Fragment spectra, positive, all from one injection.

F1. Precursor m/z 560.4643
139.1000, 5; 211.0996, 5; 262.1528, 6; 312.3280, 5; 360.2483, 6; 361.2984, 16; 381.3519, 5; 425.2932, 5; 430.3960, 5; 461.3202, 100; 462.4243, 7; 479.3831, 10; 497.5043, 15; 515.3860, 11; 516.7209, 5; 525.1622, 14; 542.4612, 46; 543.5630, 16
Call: Ion formula probably C35H62NO4+. Some main peaks are unassigned, so the spectrum may be mixed. Retention time: 2562 s.

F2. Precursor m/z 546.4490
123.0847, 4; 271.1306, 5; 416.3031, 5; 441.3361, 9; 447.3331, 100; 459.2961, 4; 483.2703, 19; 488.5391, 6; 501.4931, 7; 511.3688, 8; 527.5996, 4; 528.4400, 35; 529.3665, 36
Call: Ion formula probably C34H60NO4+. Retention time: 2566 s.
Peak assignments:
  271.1306 = C17H19O3+
  447.3331 = C27H45NO4+•
  528.4400 = C34H58NO3+ loss of H2O

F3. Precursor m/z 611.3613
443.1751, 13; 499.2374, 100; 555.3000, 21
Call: Ion formula probably C40H52O3P+. Likely class: Benzene and substituted derivatives. Retention time: 2567 s.
Chance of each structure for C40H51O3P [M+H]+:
  10% CC(C)(C)c1ccc(OP(Oc2ccc(-c3ccccc3)cc2)Oc2ccc(C(C)(C)C)cc2C(C)(C)C)c(C(C)(C)C)c1 (in silico)
  90% none of these
Peak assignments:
  443.1751 = C28H28O3P+
  499.2374 = C32H36O3P+
  555.3000 = C36H44O3P+ loss of C4H8

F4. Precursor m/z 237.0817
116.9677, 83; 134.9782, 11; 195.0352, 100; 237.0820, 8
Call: Reads as calcium adduct ion (CaC8H21O3S+). Retention time: 2568 s.

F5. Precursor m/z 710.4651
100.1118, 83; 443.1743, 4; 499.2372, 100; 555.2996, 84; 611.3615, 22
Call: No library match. Ranked ion formulas (unconfirmed): C35H68NO13+ (100% of fragment height). Assuming C35H68NO13+: assigned ions: 611.3615 C29H55O13+, 555.2996 C25H47O13+, 499.2372 C21H39O13+, 443.1743 C17H31O13+. Retention time: 2581 s.

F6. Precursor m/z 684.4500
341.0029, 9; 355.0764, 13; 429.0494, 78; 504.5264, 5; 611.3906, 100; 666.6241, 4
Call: Likely siloxane background ion. A better scan would help confirm this. Retention time: 2583 s.

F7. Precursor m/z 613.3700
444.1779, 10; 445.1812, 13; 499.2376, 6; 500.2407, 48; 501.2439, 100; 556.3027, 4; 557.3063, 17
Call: Ion formula probably C36H53O8+. This ion alone may not settle the call. Retention time: 2584 s.
Peak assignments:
  444.1779 = C24H28O8+•
  500.2407 = C28H36O8+•
  501.2439 = C28H37O8+
  557.3063 = C32H45O8+ loss of C4H8

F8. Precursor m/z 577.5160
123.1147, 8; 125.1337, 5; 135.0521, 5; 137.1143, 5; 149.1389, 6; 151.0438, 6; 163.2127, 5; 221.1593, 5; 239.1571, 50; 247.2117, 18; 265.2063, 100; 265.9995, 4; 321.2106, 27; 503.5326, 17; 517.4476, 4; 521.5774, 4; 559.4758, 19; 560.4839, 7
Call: The ion is C37H69O4+. A better scan would help confirm this. Some main peaks are unassigned, so the spectrum may be mixed. Retention time: 2591 s.

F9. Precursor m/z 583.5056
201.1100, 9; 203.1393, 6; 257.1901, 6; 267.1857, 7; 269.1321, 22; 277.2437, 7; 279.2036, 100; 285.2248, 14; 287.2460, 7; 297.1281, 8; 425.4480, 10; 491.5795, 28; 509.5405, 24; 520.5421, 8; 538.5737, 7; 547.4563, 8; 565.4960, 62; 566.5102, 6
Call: Ion formula probably C39H67O3+. Some main peaks are unassigned, so the spectrum may be mixed. Retention time: 2593 s.

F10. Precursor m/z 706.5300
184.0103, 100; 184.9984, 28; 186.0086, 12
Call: Ion formula probably C38H77NO8P+. A better scan would help confirm this. Retention time: 2598 s.

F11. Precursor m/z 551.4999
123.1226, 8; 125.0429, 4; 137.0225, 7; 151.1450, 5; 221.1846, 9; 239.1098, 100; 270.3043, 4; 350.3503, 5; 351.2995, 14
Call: The ion is C35H67O4+. A better scan would help confirm this. Retention time: 2603 s.

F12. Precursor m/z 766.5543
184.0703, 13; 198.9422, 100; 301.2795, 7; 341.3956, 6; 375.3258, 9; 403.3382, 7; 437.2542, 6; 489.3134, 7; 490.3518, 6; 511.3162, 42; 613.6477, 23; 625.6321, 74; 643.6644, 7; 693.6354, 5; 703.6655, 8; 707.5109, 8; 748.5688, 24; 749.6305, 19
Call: Ion formula probably C40H81NO10P+. Some main peaks are unassigned, so the spectrum may be mixed. Retention time: 2604 s.

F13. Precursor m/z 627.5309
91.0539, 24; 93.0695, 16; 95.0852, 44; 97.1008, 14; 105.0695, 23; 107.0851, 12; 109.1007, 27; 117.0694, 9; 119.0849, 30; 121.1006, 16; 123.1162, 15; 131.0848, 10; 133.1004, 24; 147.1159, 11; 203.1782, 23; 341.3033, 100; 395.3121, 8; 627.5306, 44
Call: Ion formula probably C41H71O4+. Retention time: 2609 s.
Peak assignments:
  91.0539 = C7H7+
  93.0695 = C7H9+
  95.0852 = C7H11+
  97.1008 = C7H13+
  105.0695 = C8H9+
  107.0851 = C8H11+
  109.1007 = C8H13+
  117.0694 = C9H9+
  119.0849 = C9H11+
  121.1006 = C9H13+
  123.1162 = C9H15+
  131.0848 = C10H11+
  133.1004 = C10H13+
  147.1159 = C11H15+
  203.1782 = C15H23+
  341.3033 = C21H41O3+
  395.3121 = C24H43O4+
  627.5306 = C41H71O4+ (precursor)

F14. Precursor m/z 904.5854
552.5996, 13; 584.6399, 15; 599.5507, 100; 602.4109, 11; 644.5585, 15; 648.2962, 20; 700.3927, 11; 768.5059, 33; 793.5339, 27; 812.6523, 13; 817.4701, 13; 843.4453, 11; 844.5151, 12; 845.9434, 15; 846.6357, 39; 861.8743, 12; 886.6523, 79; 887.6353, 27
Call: Ion formula probably C47H87NO13P+. Retention time: 2611 s.

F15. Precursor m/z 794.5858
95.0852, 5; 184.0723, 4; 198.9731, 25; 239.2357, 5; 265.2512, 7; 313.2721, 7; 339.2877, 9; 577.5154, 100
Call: Ion formula probably C42H85NO10P+. Retention time: 2620 s.
Peak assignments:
  95.0852 = C7H11+
  184.0723 = C5H15NO4P+
  239.2357 = C16H31O+
  265.2512 = C18H33O+
  313.2721 = C19H37O3+
  339.2877 = C21H39O3+
  577.5154 = C37H69O4+

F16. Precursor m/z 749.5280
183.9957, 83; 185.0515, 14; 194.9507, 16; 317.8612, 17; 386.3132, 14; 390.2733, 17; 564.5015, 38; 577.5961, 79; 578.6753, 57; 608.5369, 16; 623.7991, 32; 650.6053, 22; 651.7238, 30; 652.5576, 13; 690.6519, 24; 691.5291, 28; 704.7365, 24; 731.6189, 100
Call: Ion formula probably C40H78O10P+. A better scan would help confirm this. Some main peaks are unassigned, so the spectrum may be mixed. Retention time: 2623 s.

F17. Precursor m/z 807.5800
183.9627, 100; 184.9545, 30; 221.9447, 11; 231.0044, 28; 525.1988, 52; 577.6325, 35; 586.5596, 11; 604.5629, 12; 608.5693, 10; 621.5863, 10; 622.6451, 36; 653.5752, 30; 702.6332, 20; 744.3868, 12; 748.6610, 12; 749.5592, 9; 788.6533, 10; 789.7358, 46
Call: Likely the lipid PC 34:2;O2 (C42H80NO10P, [M+NH4]+). A better scan would help confirm this. Retention time: 2626 s.
Peak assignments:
  183.9627 = C2H3NO7P+
  231.0044 = C8H8O6P+
  604.5629 = C39H74NO3+
  622.6451 = C41H84NO2+
  653.5752 = C39H78N2O3P+

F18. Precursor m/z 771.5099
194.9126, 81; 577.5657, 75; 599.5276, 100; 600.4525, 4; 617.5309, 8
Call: Ion formula probably C40H77NaO10P+. This ion alone may not settle the call. Some main peaks are unassigned, so the spectrum may be mixed. Retention time: 2630 s.

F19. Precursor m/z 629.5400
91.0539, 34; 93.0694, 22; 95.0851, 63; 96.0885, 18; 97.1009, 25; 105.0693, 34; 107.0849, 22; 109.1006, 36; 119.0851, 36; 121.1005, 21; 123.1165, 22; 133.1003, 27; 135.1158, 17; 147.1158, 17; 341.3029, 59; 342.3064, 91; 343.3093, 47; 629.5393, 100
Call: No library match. Formula: undetermined. Fragments with one fitting formula: 147.1158 C11H15+, 135.1158 C10H15+, 133.1003 C10H13+, 123.1165 C9H15+, 121.1005 C9H13+, 119.0851 C9H11+, 109.1006 C8H13+, 107.0849 C8H11+, 105.0693 C8H9+, 97.1009 C7H13+, 95.0851 C7H11+, 93.0694 C7H9+, 91.0539 C7H7+. Often a marker: 91.0539 (benzyl or tropylium); isomers are possible. Retention time: 2630 s.

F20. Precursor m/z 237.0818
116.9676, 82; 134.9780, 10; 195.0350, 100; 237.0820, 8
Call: Reads as calcium adduct ion (CaC8H21O3S+). Retention time: 2632 s.

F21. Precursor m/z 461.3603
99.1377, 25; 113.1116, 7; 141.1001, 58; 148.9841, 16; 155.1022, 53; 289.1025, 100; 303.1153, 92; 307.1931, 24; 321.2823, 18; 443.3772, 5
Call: Ion formula probably C29H49O4+. A better scan would help confirm this. Some main peaks are unassigned, so the spectrum may be mixed. Retention time: 2642 s.

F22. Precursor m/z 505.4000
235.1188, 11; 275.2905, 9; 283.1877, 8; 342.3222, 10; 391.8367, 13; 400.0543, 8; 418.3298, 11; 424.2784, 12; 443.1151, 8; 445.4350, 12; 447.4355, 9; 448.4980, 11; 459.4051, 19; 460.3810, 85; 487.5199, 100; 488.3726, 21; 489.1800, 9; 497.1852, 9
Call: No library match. Formula: undetermined. Losses from the precursor: NH3 to 488.3726, CH3NO to 460.3810. Retention time: 2643 s.

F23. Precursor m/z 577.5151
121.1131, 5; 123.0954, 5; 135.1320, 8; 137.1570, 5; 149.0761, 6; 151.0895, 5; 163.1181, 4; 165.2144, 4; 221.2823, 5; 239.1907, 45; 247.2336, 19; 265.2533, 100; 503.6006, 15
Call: Ion formula probably C37H69O4+. A better scan would help confirm this. Retention time: 2654 s.

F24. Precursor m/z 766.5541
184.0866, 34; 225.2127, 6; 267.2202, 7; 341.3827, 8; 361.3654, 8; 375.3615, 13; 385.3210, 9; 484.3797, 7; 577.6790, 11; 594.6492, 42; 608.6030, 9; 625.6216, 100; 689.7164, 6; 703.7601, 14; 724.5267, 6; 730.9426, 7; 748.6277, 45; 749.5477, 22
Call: Ion formula probably C40H81NO10P+. A better scan would help confirm this. Some main peaks are unassigned, so the spectrum may be mixed. Retention time: 2665 s.

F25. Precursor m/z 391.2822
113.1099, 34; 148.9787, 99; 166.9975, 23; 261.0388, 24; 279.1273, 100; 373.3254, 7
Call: Ion formula probably C24H39O4+. A better scan would help confirm this. Some main peaks are unassigned, so the spectrum may be mixed. Retention time: 2668 s.

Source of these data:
Organism: Mus musculus
MS platform: LTQ Orbitrap Velos
Preparation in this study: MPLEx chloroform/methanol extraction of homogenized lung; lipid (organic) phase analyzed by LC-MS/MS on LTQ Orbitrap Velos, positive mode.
Run details: material: lung; time: 1 days; treatment: mock infection (PBS); method: lipidomics LC-MS/MS positive mode, LTQ Orbitrap Velos
Title: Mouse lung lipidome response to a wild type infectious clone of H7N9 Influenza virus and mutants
